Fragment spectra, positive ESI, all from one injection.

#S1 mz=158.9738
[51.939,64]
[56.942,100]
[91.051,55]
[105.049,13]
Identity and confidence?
Reads as inorganic or metal-containing ion. RT = 28.5 min Collision energy 20.

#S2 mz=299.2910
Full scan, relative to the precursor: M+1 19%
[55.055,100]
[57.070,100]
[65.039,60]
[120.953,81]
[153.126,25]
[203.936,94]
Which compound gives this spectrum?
Small ions: 65.039 C5H5+, 57.070 C4H9+. RT = 28.5 min Collision energy 20.

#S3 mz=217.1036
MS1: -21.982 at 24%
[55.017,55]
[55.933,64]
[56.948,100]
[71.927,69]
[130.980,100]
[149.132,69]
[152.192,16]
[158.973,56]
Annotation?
Reads as inorganic or metal-containing ion. A better scan would help confirm this. RT = 28.5 min Collision energy 20.

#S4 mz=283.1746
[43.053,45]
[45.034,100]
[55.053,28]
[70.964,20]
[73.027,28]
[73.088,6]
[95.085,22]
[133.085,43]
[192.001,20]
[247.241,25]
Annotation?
Ion formula C12H27O7+; adduct and structure open. A better scan would help confirm this. The spectrum may be mixed. RT = 28.5 min Collision energy 20.
Ranked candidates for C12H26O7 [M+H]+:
0.30 Hexaethylene glycol, OCCOCCOCCOCCOCCOCCO
0.70 other
Peaks:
43.053 C3H7+
45.034 C2H5O+
55.053 C4H7+
95.085 C7H11+
133.085 C6H13O3+

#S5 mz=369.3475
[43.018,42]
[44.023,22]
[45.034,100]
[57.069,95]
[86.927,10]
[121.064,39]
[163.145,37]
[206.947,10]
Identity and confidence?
Small ions: 57.069 C4H9+, 45.034 C2H5O+, 43.018 C2H3O+. RT = 28.5 min Collision energy 20.

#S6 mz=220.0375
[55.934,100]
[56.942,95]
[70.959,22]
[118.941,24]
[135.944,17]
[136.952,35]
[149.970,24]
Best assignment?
Reads as inorganic or metal-containing ion. RT = 28.5 min Collision energy 20.

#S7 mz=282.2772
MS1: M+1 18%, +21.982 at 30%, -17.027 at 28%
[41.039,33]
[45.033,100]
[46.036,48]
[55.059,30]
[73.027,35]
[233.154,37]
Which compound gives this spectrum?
Tentative composition C18H36NO+. Some main peaks are unassigned, so the spectrum may be mixed. RT = 28.5 min Collision energy 20.

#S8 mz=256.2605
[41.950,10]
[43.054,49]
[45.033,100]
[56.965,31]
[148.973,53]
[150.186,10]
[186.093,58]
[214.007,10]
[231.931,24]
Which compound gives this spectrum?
Small ions: 45.033 C2H5O+, 43.054 C3H7+. RT = 28.5 min Collision energy 20.

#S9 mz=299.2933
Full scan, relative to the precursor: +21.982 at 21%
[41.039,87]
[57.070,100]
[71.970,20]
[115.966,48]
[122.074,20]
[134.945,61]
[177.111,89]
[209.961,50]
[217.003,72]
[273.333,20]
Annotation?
Ion formula C19H39O2+; adduct and structure open. Some main peaks are unassigned, so the spectrum may be mixed. RT = 28.5 min Collision energy 20.

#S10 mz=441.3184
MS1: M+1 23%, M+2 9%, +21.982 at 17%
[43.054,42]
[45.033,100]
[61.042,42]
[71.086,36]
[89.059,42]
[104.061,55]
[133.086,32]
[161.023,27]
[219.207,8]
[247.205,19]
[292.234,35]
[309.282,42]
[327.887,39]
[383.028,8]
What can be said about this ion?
[M+H]+ of C25H44O6, probably CCCCCCCCCc1ccc(OCCOCCOCCOCCOCCO)cc1. RT = 28.5 min Collision energy 20.
Peaks:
43.054 C3H7+
45.033 C2H5O+
71.086 C5H11+ (piece *CCCCC)
104.061 C8H8+•
161.023 C9H5O3+
247.205 C17H27O+ (piece *CCOc1ccc(CCCCCCCCC)cc1)

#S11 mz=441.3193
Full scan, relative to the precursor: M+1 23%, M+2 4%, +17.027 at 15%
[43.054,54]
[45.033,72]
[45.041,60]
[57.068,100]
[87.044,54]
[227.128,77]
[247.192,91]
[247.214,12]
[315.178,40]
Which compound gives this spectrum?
Small ions: 87.044 C4H7O2+, 43.054 C3H7+. RT = 28.5 min Collision energy 20.

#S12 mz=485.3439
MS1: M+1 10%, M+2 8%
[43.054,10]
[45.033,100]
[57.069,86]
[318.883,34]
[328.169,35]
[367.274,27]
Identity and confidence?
Small ions: 45.033 C2H5O+, 43.054 C3H7+. RT = 28.6 min Collision energy 20.

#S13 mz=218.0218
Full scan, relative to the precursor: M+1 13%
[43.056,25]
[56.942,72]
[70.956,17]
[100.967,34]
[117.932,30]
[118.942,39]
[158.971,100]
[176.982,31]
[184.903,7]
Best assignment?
Reads as inorganic or metal-containing ion. A better scan would help confirm this. RT = 28.6 min Collision energy 20.

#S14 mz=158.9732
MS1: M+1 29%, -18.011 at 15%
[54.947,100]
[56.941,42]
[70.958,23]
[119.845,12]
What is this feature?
Reads as inorganic or metal-containing ion. RT = 28.6 min Collision energy 20.

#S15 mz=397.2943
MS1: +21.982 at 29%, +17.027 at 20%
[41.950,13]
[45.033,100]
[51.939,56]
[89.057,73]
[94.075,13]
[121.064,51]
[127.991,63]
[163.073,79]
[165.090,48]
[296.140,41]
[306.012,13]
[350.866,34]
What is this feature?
Small ions: 121.064 C8H9O+, 45.033 C2H5O+. RT = 28.6 min Collision energy 20.

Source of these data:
Species: Homo sapiens
Instrument: Bruker TIMS tof MS
Sample: material: urine; extract: FASP residue (concentrate); chromatography: Reversed phase; Bruker Intensity Solo 1.8 C18-2 (2.1 × 100 mm 1.8 μm 90 Å)
Project: Evaluation of FASP protocol for a mass spectrometry based multiomics analysis of urine sample
